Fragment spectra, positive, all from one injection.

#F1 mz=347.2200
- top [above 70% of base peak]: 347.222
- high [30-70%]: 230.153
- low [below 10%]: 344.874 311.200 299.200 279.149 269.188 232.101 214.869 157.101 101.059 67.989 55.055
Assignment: Peaks explained: 311.200 C21H27O2+, 299.200 C20H27O2+, 101.059 C5H9O2+, 55.055 C4H7+. Ion formula probably C21H31O4+. Observed at 3.5 min.

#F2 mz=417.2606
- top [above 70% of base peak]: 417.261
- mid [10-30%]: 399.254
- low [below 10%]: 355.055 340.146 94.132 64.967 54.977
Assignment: Ion formula probably C23H38NaO5+. A better scan would help confirm this. Observed at 3.5 min.

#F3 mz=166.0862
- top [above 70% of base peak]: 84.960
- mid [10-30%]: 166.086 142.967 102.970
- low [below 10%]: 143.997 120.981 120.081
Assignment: Ion formula C9H12NO2+; adduct and structure open. Some main peaks are unassigned, so the spectrum may be mixed. Observed at 3.5 min.

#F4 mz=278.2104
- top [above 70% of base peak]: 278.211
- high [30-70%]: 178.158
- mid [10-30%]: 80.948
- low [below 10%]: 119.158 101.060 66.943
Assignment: Ion formula probably C17H28NO2+. A better scan would help confirm this. Observed at 3.5 min.

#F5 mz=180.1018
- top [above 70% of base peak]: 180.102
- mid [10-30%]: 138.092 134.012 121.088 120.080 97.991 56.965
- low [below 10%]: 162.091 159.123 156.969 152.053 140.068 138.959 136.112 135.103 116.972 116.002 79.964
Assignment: Assigned ions: 162.091 C10H12NO+, 138.092 C8H12NO+, 120.080 C8H10N+. Ion formula C10H14NO2+; adduct and structure open. Observed at 3.5 min.

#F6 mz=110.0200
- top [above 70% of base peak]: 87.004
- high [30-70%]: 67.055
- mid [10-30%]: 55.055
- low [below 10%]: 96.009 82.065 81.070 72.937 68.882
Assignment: Reads as magnesium adduct ion (MgC2H4N3O+). A better scan would help confirm this. Observed at 3.5 min.

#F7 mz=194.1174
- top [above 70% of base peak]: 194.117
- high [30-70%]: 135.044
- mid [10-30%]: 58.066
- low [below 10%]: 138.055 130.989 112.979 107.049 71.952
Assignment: Peaks explained: 138.055 C7H8NO2+, 135.044 C8H7O2+, 107.049 C7H7O+, 58.066 C3H8N+. C11H16NO2+; most likely C11H16NO2 as [M]+. No structure assigned. Observed at 3.6 min.
Ranked candidates for C11H16NO2 [M]+: (4-carboxyphenyl)methyl-trimethylazanium, C[N+](C)(C)Cc1ccc(C(=O)O)cc1 (0.48) | (3-carboxyphenyl)methyl-trimethylazanium, C[N+](C)(C)Cc1cccc(C(=O)O)c1 (0.03) | none of these (0.49)

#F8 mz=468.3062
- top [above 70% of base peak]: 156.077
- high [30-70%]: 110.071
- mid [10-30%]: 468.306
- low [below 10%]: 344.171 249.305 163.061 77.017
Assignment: Assigned ions: 156.077 C6H10N3O2+, 110.071 C5H8N3+. Ion formula probably C24H42N3O6+. Observed at 3.6 min.

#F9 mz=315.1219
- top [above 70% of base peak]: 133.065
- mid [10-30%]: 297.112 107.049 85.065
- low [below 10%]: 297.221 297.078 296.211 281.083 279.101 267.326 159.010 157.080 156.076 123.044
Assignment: Peaks explained: 133.065 C9H9O+, 107.049 C7H7O+. [M+H]+ of C18H18O5; a weak lead is 4'-Hydroxyenterolactone, O=C1OCC(Cc2ccc(O)c(O)c2)C1Cc1cccc(O)c1 or something close to it. Observed at 3.6 min.
Ranked candidates for C18H18O5 [M+H]+: 5-Hydroxyenterolactone, O=C1OCC(Cc2cccc(O)c2)C1Cc1cc(O)cc(O)c1 (0.18) | 4'-Hydroxyenterolactone, O=C1OCC(Cc2ccc(O)c(O)c2)C1Cc1cccc(O)c1 (0.10) | 6-Hydroxyenterolactone, O=C1OCC(Cc2cccc(O)c2)C1Cc1cc(O)ccc1O (0.07) | 4-Hydroxyenterolactone, O=C1OCC(Cc2cccc(O)c2)C1Cc1ccc(O)c(O)c1 (0.05) | 2-Hydroxyenterolactone, O=C1OCC(Cc2cccc(O)c2)C1Cc1cccc(O)c1O (0.04) | none of these (0.56)

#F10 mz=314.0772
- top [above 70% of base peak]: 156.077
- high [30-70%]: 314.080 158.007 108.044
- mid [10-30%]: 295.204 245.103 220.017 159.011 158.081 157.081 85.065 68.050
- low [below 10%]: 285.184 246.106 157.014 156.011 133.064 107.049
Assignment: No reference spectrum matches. No formula scored well. Small ions: 158.081 C7H12NO3+, 156.077 C6H10N3O2+, 108.044 C6H6NO+, 85.065 C5H9O+, 68.050 C4H6N+. Observed at 3.6 min.

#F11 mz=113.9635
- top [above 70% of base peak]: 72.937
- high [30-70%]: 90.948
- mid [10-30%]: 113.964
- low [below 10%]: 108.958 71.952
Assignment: Reads as iron adduct ion (FeC2H4NO+). Observed at 3.6 min.

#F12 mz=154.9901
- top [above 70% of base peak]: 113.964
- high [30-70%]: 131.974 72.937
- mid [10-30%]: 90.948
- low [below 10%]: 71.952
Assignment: Likely inorganic or metal-containing ion. Observed at 3.6 min.

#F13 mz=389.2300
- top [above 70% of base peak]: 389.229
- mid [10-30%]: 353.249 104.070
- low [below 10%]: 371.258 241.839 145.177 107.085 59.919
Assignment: Ion formula probably C21H34NaO5+. A better scan would help confirm this. Observed at 3.7 min.

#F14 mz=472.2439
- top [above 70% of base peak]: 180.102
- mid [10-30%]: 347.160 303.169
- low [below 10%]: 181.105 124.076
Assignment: Ion formula probably C25H34N3O6+. This ion alone may not settle the call. Observed at 3.8 min.

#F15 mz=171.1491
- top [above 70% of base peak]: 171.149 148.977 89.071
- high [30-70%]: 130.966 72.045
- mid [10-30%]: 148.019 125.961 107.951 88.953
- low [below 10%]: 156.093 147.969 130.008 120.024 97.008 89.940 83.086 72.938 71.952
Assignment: Assigned ions: 89.071 C3H9N2O+, 72.045 C3H6NO+. Ion formula probably C9H19N2O+. Observed at 3.8 min.

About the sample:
Species: Rattus norvegicus
MS platform: Q Exactive
Setting: site MI
Material: cecum
Extract: 50% MeOH
Method: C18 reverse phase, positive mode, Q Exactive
Title: CMI - SEED - Cecum Metabolomics
